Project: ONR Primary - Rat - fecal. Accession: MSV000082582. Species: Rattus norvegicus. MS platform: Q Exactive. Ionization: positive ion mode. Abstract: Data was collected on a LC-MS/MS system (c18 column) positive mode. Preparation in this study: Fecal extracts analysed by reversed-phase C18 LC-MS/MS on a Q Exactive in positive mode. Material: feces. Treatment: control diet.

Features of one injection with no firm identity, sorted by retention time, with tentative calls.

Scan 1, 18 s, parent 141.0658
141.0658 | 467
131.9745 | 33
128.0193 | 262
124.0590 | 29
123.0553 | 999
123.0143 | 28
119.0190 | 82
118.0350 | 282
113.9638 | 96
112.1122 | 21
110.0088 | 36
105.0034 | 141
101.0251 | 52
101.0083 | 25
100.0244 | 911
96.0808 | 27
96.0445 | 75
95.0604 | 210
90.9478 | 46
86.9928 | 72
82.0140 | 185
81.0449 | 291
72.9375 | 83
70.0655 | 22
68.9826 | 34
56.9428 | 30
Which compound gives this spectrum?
C6H9N2O2+; most likely C6H8N2O2 as [M+H]+. No structure assigned.

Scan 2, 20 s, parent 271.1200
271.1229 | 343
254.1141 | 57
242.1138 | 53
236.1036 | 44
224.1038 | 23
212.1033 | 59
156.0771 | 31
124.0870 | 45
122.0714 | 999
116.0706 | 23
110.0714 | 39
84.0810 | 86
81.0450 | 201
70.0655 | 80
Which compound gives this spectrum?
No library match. No formula scored well. Small ions: 122.0714 C6H8N3+, 84.0810 C5H10N+, 81.0450 C4H5N2+, 70.0655 C4H8N+.

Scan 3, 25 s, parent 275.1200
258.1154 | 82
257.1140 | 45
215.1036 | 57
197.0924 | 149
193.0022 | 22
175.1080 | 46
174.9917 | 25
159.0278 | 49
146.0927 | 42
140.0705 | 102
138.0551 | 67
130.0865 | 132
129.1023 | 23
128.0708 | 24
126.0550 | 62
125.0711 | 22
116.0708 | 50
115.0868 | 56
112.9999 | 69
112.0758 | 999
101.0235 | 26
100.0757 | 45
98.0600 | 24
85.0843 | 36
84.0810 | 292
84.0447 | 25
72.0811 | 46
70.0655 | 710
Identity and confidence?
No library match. No formula scored well. Small ions: 130.0865 C6H12NO2+, 115.0868 C5H11N2O+, 84.0810 C5H10N+, 70.0655 C4H8N+. Possible markers: 84.0810 (lysine or pipecolate immonium), 70.0655 (proline immonium).

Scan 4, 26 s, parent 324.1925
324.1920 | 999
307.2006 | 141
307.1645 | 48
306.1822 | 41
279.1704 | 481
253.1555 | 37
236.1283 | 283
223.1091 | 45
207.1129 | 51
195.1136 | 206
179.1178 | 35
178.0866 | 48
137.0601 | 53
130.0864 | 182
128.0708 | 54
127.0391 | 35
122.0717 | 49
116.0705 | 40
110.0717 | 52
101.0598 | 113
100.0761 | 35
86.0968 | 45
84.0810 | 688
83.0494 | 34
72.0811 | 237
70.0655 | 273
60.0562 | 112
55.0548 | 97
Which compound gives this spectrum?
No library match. Tentative formulas, best first: C16H26N3O4+ (95% of fragment height). Top candidate: [M+H]+ of C16H25N3O4. Under C16H26N3O4+: peaks explained: 307.1645 C16H23N2O4+, 306.1822 C16H24N3O3+, 279.1704 C15H23N2O3+, 253.1555 C13H21N2O3+, 236.1283 C13H18NO3+, 223.1091 C11H15N2O3+, 207.1129 C11H15N2O2+, 195.1136 C10H15N2O2+, 179.1178 C10H15N2O+, 178.0866 C10H12NO2+, 137.0601 C8H9O2+, 130.0864 C6H12NO2+, 128.0708 C6H10NO2+, 127.0391 C6H7O3+, 122.0717 C6H8N3+, 116.0705 C5H10NO2+, 110.0717 C5H8N3+, 101.0598 C5H9O2+, 100.0761 C5H10NO+, 86.0968 C5H12N+, 84.0810 C5H10N+, 83.0494 C5H7O+, 72.0811 C4H10N+, 70.0655 C4H8N+, 55.0548 C4H7+. Losses from the precursor: CH3NO to 279.1704.

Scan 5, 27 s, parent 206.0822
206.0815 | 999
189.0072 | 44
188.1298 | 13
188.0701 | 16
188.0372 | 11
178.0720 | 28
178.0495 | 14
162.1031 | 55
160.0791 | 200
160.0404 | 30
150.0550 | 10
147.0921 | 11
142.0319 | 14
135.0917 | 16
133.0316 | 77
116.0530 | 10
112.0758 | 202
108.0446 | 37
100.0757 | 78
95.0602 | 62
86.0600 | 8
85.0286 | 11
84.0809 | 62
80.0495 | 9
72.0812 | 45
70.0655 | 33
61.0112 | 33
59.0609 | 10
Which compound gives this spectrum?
Tentative composition C11H12NO3+. The call may need more than this one scan.

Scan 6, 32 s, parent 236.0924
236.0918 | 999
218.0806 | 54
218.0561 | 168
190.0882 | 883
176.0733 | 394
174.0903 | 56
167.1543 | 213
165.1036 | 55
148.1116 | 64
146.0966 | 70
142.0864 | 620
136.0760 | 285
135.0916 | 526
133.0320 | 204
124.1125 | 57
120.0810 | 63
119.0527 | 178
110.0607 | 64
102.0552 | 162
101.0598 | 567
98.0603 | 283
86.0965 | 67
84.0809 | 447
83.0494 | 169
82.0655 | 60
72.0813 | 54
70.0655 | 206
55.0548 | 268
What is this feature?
C12H14NO4+; most likely C12H13NO4 as [M+H]+. No structure assigned.

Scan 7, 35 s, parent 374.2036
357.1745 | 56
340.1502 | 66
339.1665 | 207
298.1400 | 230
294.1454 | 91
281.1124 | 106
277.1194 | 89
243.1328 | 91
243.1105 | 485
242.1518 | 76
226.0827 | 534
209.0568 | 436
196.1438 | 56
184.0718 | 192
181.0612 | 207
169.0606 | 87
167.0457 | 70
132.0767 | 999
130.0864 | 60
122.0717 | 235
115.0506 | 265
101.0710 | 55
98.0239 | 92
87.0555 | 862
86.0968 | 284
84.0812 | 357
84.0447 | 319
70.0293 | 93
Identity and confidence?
[M+H]+ of C15H27N5O6; a weak lead is Asn-Gln-Ile, CCC(C)C(NC(=O)C(CCC(N)=O)NC(=O)C(N)CC(N)=O)C(=O)O or something close to it. Class: Polypeptides.
Candidates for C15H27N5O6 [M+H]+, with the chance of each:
  Asn-Gln-Ile, CCC(C)C(NC(=O)C(CCC(N)=O)NC(=O)C(N)CC(N)=O)C(=O)O, p=0.20
  Asn-Gln-Leu, CC(C)CC(NC(=O)C(CCC(N)=O)NC(=O)C(N)CC(N)=O)C(=O)O, p=0.11
  none of these, p=0.69
Peaks:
  339.1665 = C15H23N4O5+ (loss of H2O + NH3)
  298.1400 = C13H20N3O5+ (loss of C2H8N2O)
  294.1454 = C14H20N3O4+ (loss of CH8N2O2)
  281.1124 = C13H17N2O5+ (loss of C2H11N3O)
  277.1194 = C14H17N2O4+ (loss of CH11N3O2)
  226.0827 = C9H12N3O4+
  196.1438 = C10H18N3O+
  184.0718 = C7H10N3O3+
  181.0612 = C8H9N2O3+
  169.0606 = C7H9N2O3+
  167.0457 = C7H7N2O3+
  132.0767 = C4H10N3O2+
  130.0864 = C6H12NO2+
  122.0717 = C6H8N3+
  115.0506 = C4H7N2O2+
  101.0710 = C4H9N2O+
  98.0239 = C4H4NO2+
  87.0555 = C3H7N2O+
  86.0968 = C5H12N+
  84.0812 = C5H10N+
  84.0447 = C4H6NO+
  70.0293 = C3H4NO+

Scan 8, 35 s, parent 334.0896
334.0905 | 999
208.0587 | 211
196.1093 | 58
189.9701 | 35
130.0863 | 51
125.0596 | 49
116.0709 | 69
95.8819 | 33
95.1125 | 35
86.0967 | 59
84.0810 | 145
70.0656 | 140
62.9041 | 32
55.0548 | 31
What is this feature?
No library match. Tentative formulas, best first: C14H17NNaO7+ (78% of fragment height); C9H21NO10P+ (78% of fragment height); C11H21KNO8+ (78% of fragment height). Small ions: 116.0709 C5H10NO2+, 86.0967 C5H12N+, 84.0810 C5H10N+, 70.0656 C4H8N+, 55.0548 C4H7+. Possible markers: 86.0967 (leucine or isoleucine immonium), 84.0810 (lysine or pipecolate immonium), 70.0656 (proline immonium).

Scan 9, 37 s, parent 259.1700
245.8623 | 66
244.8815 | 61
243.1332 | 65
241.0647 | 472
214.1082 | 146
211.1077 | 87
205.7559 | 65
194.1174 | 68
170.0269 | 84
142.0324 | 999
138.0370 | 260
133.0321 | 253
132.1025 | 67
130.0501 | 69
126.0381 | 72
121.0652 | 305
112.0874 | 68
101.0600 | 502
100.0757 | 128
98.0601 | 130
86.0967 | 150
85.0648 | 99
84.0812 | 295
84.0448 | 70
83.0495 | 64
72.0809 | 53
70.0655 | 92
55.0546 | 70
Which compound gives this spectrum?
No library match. No formula scored well. Small ions: 121.0652 C8H9O+, 101.0600 C5H9O2+, 86.0967 C5H12N+, 84.0812 C5H10N+, 83.0495 C5H7O+, 72.0809 C4H10N+, 70.0655 C4H8N+, 55.0546 C4H7+. Possible markers: 84.0812 (lysine or pipecolate immonium).

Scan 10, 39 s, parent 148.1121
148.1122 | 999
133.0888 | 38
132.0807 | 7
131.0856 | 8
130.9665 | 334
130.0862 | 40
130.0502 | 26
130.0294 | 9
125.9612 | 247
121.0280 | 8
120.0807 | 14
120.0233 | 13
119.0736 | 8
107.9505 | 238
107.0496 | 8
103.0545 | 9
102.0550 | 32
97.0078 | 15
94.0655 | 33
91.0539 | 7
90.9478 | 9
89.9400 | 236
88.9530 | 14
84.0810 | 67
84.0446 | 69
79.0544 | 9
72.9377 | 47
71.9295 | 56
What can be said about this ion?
Tentative composition C10H14N+. May be an in-source fragment. Some main peaks are unassigned, so the spectrum may be mixed.

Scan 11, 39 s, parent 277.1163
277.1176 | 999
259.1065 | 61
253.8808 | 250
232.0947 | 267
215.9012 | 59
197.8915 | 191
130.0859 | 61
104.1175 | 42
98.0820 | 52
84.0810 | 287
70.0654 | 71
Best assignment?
Tentative composition C12H18N2NaO4+.
Candidates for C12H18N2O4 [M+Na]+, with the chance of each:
  pyrraline, NC(CCCCn1c(C=O)ccc1CO)C(=O)O, p=0.20
  Furosine, NC(CCCCNCC(=O)c1ccco1)C(=O)O, p=0.12
  Pyridosine, Cc1cc(=O)c(O)cn1CCCCC(N)C(=O)O, p=0.11
  none of these, p=0.57
Peaks:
  277.1176 = precursor
  259.1065 = C12H16N2NaO3+ (loss of H2O)
  232.0947 = C11H15NNaO3+ (loss of CH3NO)
  130.0859 = C6H12NO2+
  84.0810 = C5H10N+
  70.0654 = C4H8N+

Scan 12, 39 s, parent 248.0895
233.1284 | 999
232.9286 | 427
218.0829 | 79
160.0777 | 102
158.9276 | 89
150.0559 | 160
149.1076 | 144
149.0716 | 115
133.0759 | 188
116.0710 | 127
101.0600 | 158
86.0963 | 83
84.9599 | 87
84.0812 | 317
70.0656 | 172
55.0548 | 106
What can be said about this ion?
Tentative composition C11H15NNaO4+. This ion alone may not settle the call. Some main peaks are unassigned, so the spectrum may be mixed.

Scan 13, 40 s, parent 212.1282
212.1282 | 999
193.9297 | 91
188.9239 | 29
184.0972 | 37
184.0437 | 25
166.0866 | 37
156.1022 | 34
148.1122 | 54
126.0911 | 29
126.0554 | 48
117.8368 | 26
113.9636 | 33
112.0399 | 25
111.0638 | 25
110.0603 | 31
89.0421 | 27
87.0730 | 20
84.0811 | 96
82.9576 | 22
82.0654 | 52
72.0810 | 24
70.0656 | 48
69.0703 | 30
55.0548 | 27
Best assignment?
Tentative composition C11H18NO3+.
Peaks:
  212.1282 = precursor
  184.0972 = C9H14NO3+ (loss of C2H4)
  166.0866 = C9H12NO2+ (loss of C2H6O)
  156.1022 = C8H14NO2+ (loss of C3H4O)
  148.1122 = C10H14N+ (loss of CH2O2 + H2O)
  126.0911 = C7H12NO+ (loss of C4H6O2)
  126.0554 = C6H8NO2+ (loss of C5H10O)
  112.0399 = C5H6NO2+
  110.0603 = C6H8NO+
  84.0811 = C5H10N+
  82.0654 = C5H8N+
  72.0810 = C4H10N+
  70.0656 = C4H8N+
  69.0703 = C5H9+
  55.0548 = C4H7+

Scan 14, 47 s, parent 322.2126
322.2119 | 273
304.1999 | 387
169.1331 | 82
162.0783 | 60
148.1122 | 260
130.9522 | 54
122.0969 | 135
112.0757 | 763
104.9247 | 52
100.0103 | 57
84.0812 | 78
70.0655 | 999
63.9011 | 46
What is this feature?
C17H28N3O3+; most likely C17H27N3O3 as [M+H]+. No structure assigned.
Peaks:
  322.2119 = precursor
  169.1331 = C9H17N2O+
  148.1122 = C10H14N+
  122.0969 = C8H12N+
  112.0757 = C6H10NO+
  84.0812 = C5H10N+
  70.0655 = C4H8N+

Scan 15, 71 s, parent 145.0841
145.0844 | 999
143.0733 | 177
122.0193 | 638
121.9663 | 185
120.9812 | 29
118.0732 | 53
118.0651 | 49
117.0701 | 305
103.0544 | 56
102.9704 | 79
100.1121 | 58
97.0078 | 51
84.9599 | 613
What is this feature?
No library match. No formula scored well.

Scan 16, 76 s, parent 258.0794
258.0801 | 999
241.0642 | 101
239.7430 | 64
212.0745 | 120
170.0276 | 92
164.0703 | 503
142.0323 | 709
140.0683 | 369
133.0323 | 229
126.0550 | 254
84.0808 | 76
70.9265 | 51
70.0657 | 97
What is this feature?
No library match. No formula scored well. Losses from the precursor: CH2O2 to 212.0745. Small ions: 84.0808 C5H10N+, 70.0657 C4H8N+.

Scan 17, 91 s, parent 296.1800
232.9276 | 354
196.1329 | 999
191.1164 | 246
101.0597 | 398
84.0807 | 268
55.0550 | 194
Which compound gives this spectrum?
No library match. No formula scored well. Small ions: 84.0807 C5H10N+, 55.0550 C4H7+. Possible markers: 84.0807 (lysine or pipecolate immonium).

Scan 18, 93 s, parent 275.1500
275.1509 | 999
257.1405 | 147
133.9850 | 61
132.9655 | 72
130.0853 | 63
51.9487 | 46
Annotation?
Tentative composition C14H19N4O2+.
Peaks:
  275.1509 = precursor
  257.1405 = C14H17N4O+ (loss of H2O)

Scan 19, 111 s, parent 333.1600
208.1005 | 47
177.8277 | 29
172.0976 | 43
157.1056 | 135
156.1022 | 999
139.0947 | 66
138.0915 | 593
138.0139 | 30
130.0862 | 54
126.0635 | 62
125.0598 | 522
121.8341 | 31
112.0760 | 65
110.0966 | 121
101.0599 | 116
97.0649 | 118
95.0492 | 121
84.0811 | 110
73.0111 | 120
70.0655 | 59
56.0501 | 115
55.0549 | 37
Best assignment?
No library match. Tentative formulas, best first: C21H21N2O2+ (78% of fragment height). Top candidate: [M+H]+ of C21H20N2O2. Under C21H21N2O2+: main product ions: 156.1022 C8H14NO2+, 138.0915 C8H12NO+, 130.0862 C6H12NO2+, 125.0598 C7H9O2+, 112.0760 C6H10NO+, 110.0966 C7H12N+, 101.0599 C5H9O2+, 97.0649 C6H9O+, 95.0492 C6H7O+, 84.0811 C5H10N+, 70.0655 C4H8N+, 56.0501 C3H6N+.
